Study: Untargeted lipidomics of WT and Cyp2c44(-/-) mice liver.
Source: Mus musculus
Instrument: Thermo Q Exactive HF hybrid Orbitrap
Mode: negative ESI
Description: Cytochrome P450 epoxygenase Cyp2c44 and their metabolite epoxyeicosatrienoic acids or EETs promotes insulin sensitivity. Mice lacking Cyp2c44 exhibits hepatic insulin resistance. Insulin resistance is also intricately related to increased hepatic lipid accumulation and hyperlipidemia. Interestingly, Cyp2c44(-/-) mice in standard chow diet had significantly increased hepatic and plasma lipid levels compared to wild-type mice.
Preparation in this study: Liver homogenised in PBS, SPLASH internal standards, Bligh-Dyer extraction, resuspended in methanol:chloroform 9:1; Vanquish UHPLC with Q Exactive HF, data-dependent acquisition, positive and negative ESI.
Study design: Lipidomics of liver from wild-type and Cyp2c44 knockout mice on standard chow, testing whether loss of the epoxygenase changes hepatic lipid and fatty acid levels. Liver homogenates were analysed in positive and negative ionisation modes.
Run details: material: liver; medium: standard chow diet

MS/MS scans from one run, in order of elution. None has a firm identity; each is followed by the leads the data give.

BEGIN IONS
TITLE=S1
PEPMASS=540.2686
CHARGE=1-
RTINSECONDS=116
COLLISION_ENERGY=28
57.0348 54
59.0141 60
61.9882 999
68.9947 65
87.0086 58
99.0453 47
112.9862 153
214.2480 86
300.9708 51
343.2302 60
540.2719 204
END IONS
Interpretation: By mass alone: 87.0086 C3H3O3-, 59.0141 C2H3O2-, 57.0348 C3H5O-. No formula scored well. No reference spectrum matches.

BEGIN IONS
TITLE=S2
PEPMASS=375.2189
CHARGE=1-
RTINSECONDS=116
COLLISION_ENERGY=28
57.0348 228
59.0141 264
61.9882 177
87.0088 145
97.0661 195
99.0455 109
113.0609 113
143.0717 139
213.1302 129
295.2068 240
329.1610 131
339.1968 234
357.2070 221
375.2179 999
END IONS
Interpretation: Losses from the precursor: 2 H2O to 339.1968. Fragment formulas: 357.2070 C22H29O4-, 339.1968 C22H27O3-, 295.2068 C21H27O-, 97.0661 C6H9O-, 59.0141 C2H3O2-, 57.0348 C3H5O-. Best ion formula, uncertain: C22H31O5-. Confidence 0.88. The spectrum may be mixed.

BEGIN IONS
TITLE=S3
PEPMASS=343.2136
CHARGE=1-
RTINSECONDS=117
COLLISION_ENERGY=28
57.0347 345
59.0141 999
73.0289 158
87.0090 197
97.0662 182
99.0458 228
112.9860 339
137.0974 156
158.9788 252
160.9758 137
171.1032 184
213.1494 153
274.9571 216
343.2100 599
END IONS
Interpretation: By mass alone: 171.1032 C9H15O3-, 137.0974 C9H13O-, 99.0458 C5H7O2-, 97.0662 C6H9O-, 87.0090 C3H3O3-, 59.0141 C2H3O2-, 57.0347 C3H5O-. No formula scored well. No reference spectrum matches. The spectrum may be mixed.

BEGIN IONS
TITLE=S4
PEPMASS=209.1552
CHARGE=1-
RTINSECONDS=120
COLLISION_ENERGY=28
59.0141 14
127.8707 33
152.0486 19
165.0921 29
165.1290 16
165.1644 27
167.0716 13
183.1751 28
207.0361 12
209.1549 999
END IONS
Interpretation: Losses from the precursor: CO2 to 165.1644. Main product ions: 165.1644 C12H21-, 165.1290 C11H17O-, 165.0921 C10H13O2-, 59.0141 C2H3O2-. Ion C13H21O2-, likely [M-H]- of C13H22O2; structure open.

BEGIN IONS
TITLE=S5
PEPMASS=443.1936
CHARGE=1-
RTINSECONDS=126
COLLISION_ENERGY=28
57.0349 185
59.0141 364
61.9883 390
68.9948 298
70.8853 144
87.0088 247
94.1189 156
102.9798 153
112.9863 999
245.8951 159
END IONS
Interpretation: Best ion formula, uncertain: C21H31O10-. This ion alone may not settle the call. Much of the strong signal is not assigned to this ion. The spectrum may be mixed.

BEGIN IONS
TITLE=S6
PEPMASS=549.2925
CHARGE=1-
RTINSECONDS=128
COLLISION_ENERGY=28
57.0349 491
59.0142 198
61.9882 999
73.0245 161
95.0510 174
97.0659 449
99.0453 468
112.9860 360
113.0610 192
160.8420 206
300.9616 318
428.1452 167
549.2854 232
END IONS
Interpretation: By mass alone: 113.0610 C6H9O2-, 99.0453 C5H7O2-, 97.0659 C6H9O-, 95.0510 C6H7O-, 59.0142 C2H3O2-, 57.0349 C3H5O-. No formula scored well. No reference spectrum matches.

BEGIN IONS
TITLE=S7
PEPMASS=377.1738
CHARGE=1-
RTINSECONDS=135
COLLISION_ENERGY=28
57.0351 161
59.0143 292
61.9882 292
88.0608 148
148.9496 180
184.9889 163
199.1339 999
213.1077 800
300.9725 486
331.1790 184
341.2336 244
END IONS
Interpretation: By mass alone: 59.0143 C2H3O2-, 57.0351 C3H5O-. No formula scored well. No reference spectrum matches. The spectrum may be mixed.

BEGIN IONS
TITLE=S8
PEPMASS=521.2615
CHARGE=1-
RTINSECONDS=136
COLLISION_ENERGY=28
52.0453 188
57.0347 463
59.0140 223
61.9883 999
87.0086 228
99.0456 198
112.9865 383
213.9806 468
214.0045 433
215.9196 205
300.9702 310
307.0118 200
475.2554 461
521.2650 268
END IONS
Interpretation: Losses from the precursor: CH2O2 to 475.2554. By mass alone: 99.0456 C5H7O2-, 87.0086 C3H3O3-, 59.0140 C2H3O2-, 57.0347 C3H5O-. No formula scored well. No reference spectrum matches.
